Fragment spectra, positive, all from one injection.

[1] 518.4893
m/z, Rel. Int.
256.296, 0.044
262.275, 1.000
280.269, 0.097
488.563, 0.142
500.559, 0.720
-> Ion formula C34H64NO2+; adduct and structure open. This scan alone may not settle the call. Some main peaks are unassigned, so the spectrum may be mixed. RT 53.2 min.

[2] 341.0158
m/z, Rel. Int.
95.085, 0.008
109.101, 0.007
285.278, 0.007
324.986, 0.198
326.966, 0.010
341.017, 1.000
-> Ranked ion formulas (unconfirmed): C14H14ClN2O2S2+ (77% of fragment height); C18H14BrO2+ (77% of fragment height); C10H13O11S+ (77% of fragment height). RT 50.5 min.

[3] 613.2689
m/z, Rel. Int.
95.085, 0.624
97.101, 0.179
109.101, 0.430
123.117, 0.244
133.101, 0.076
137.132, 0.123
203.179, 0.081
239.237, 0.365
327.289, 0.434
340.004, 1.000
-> Small ions: 137.132 C10H17+, 133.101 C10H13+, 123.117 C9H15+, 109.101 C8H13+, 97.101 C7H13+, 95.085 C7H11+. Ranked ion formulas (unconfirmed): C27H41N4O12+ (100% of fragment height). RT 47.8 min.

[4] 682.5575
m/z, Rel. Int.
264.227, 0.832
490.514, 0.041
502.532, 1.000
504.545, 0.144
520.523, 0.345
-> Probably HexCer 34:1;O2, C40H77NO8, as [M+H-H2O]+. This scan alone may not settle the call. RT 52.3 min.
Assigned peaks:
502.532 C35H68N+

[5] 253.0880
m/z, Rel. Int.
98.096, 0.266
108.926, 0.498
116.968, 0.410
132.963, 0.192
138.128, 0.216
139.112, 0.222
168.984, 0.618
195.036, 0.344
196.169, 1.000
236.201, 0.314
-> Small ions: 139.112 C9H15O+. RT 48.2 min.

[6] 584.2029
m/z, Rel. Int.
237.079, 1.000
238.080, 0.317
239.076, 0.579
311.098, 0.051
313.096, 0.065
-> Ranked ion formulas (unconfirmed): C29H34N3O8S+ (100% of fragment height). RT 47.8 min.

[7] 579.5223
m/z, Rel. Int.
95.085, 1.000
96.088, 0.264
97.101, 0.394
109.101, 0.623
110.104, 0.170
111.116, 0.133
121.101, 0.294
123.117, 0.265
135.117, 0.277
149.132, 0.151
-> Small ions: 149.132 C11H17+, 135.117 C10H15+, 123.117 C9H15+, 121.101 C9H13+, 111.116 C8H15+, 109.101 C8H13+, 97.101 C7H13+, 95.085 C7H11+. Ranked ion formulas (unconfirmed): C39H67N2O+ (69% of fragment height). RT 48.8 min.

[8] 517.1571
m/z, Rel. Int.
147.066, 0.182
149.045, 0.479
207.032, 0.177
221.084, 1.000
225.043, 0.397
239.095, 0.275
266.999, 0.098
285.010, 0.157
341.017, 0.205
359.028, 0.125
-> Reads as siloxane background ion. RT 49.1 min.

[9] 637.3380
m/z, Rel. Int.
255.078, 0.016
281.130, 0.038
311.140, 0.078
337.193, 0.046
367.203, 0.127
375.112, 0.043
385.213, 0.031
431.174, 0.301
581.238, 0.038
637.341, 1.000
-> Ranked ion formulas (unconfirmed): C34H55O7P2+ (89% of fragment height). RT 48.4 min.

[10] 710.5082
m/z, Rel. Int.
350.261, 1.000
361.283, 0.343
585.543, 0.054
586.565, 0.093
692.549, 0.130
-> Ion formula C40H73NO7P+; adduct and structure open. This scan alone may not settle the call. RT 53.7 min.

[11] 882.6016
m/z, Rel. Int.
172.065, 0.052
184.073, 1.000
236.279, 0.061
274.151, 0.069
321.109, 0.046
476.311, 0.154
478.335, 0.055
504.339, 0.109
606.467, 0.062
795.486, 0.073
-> Tentative composition C45H89NO13P+. Another ion of the same compound would help confirm this. RT 52.7 min.
Assigned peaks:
184.073 C5H15NO4P+
321.109 C13H22O7P+
476.311 C28H44O6+•

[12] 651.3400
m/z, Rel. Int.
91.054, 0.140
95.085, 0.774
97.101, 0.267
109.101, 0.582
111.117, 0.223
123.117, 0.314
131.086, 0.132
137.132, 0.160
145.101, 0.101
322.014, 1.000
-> Small ions: 145.101 C11H13+, 137.132 C10H17+, 131.086 C10H11+, 123.117 C9H15+, 111.117 C8H15+, 109.101 C8H13+, 97.101 C7H13+, 95.085 C7H11+, 91.054 C7H7+. Ranked ion formulas (unconfirmed): C40H47N2O6+ (93% of fragment height). RT 51.6 min.

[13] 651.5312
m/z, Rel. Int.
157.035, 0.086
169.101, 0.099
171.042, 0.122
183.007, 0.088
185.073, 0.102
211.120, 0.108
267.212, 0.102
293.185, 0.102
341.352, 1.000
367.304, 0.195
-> Ion formula C43H71O4+; adduct and structure open. This scan alone may not settle the call. Some main peaks are unassigned, so the spectrum may be mixed. RT 49.4 min.

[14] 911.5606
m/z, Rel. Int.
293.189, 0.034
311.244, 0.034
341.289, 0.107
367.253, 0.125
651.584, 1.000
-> Likely formula C49H83O13P ([M+H]+, ion C49H84O13P+). This scan alone may not settle the call. RT 49.5 min.

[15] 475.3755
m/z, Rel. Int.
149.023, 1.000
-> Likely formula C30H50O4 ([M+H]+, ion C30H51O4+). RT 51.4 min.
Assigned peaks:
149.023 C8H5O3+
Structure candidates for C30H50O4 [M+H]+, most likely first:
0.30 Diundecyl phthalate, CCCCCCCCCCCOC(=O)c1ccccc1C(=O)OCCCCCCCCCCC
0.11 bis(9-methyldecyl) benzene-1,2-dicarboxylate, CC(C)CCCCCCCCOC(=O)c1ccccc1C(=O)OCCCCCCCCC(C)C
0.08 2-docosoxycarbonylbenzoic acid, CCCCCCCCCCCCCCCCCCCCCCOC(=O)c1ccccc1C(=O)O
0.05 1-O-decyl 2-O-dodecyl benzene-1,2-dicarboxylate, CCCCCCCCCCCCOC(=O)c1ccccc1C(=O)OCCCCCCCCCC
0.04 diundecan-2-yl benzene-1,2-dicarboxylate, CCCCCCCCCC(C)OC(=O)c1ccccc1C(=O)OC(C)CCCCCCCCC
0.42 none of these

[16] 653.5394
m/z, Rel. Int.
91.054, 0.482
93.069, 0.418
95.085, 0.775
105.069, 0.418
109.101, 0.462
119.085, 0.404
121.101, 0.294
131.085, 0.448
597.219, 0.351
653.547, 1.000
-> Small ions: 131.085 C10H11+, 121.101 C9H13+, 119.085 C9H11+, 109.101 C8H13+, 105.069 C8H9+, 95.085 C7H11+, 93.069 C7H9+, 91.054 C7H7+. RT 49.7 min.

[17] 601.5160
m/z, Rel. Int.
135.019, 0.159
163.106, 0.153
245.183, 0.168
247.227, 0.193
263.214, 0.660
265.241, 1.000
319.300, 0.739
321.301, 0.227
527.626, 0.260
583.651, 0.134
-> Tentative composition C39H69O4+. Some main peaks are unassigned, so the spectrum may be mixed. RT 54.3 min.

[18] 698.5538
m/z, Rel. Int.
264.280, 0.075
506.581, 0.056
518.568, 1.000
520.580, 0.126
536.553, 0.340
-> Reads as inorganic or metal-containing ion. This scan alone may not settle the call. RT 51.0 min.

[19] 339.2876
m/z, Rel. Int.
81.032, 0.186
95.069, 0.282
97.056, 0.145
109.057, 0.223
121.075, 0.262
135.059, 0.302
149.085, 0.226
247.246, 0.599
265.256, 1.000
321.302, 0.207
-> Ion formula C21H39O3+; adduct and structure open. This scan alone may not settle the call. Some main peaks are unassigned, so the spectrum may be mixed. RT 48.5 min.

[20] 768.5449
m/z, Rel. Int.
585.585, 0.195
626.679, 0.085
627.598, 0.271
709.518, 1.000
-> Tentative composition C41H80NNaO8P+. This scan alone may not settle the call. RT 53.8 min.
Assigned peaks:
585.585 C40H75NO+•
709.518 C41H74O7P+

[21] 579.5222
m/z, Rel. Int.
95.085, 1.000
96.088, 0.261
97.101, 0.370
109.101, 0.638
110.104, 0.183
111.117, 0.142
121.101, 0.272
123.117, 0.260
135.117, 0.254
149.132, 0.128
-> Small ions: 149.132 C11H17+, 135.117 C10H15+, 123.117 C9H15+, 121.101 C9H13+, 111.117 C8H15+, 109.101 C8H13+, 97.101 C7H13+, 95.085 C7H11+. Ranked ion formulas (unconfirmed): C39H67N2O+ (68% of fragment height). RT 50.0 min.

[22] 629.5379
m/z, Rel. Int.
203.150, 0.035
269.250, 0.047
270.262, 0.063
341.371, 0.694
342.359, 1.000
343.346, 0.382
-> Tentative composition C41H71O4+. What was isolated is the M+2 isotope of that ion. RT 50.1 min.

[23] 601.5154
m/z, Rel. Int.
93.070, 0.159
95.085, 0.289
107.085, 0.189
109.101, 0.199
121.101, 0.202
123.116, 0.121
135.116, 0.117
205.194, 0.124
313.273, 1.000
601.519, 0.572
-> Tentative composition C39H69O4+. RT 48.8 min.
Assigned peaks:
93.070 C7H9+
95.085 C7H11+
107.085 C8H11+
109.101 C8H13+
121.101 C9H13+
123.116 C9H15+
135.116 C10H15+
205.194 C15H25+
313.273 C19H37O3+
601.519 C39H69O4+ (precursor)

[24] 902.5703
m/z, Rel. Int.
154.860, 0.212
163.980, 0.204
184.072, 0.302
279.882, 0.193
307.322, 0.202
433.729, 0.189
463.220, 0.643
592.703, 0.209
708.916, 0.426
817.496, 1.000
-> Tentative composition C47H85NO13P+. This scan alone may not settle the call. RT 47.4 min.

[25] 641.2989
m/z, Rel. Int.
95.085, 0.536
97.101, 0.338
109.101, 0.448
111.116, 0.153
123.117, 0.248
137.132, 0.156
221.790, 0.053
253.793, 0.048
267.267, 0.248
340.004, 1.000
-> Small ions: 137.132 C10H17+, 123.117 C9H15+, 111.116 C8H15+, 109.101 C8H13+, 97.101 C7H13+, 95.085 C7H11+. RT 53.0 min.

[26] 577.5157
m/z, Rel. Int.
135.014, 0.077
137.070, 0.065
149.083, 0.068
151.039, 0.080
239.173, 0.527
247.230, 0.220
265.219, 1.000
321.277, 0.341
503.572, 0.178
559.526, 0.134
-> Tentative composition C37H69O4+. This scan alone may not settle the call. RT 48.5 min.

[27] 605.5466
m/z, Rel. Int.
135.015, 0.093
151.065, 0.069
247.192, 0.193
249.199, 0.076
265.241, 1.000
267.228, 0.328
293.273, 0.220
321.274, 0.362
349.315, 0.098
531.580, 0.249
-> Tentative composition C39H73O4+. This scan alone may not settle the call. Some main peaks are unassigned, so the spectrum may be mixed. RT 52.6 min.

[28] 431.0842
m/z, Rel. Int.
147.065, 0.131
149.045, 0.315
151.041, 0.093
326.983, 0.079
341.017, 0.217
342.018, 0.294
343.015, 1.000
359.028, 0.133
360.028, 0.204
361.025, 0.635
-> Reads as metal adduct ion. RT 50.6 min.

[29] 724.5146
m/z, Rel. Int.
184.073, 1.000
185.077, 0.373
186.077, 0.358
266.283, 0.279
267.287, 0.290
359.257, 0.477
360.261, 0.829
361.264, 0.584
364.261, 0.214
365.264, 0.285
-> Ion formula C41H73NO7P+; adduct and structure open. Likely class: Glycerophospholipids. What was isolated is the M+2 isotope of that ion. RT 53.2 min.

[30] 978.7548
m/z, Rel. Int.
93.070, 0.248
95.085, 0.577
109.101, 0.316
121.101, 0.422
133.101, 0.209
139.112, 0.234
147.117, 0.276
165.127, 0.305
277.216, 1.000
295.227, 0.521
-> Likely formula C57H100O11 ([M+NH4]+, ion C57H104NO11+). RT 49.2 min.
Assigned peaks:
93.070 C7H9+
95.085 C7H11+
109.101 C8H13+
121.101 C9H13+
133.101 C10H13+
139.112 C9H15O+
147.117 C11H15+
165.127 C11H17O+
277.216 C18H29O2+
295.227 C18H31O3+

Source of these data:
Organism or sample type: Homo sapiens
Acquired on: LTQ Orbitrap Velos
This injection: time: 3 hours; treatment: MERS-CoV delta4b mutant infection; material: Calu-3 2B4 cells; method: lipidomics, positive mode
Data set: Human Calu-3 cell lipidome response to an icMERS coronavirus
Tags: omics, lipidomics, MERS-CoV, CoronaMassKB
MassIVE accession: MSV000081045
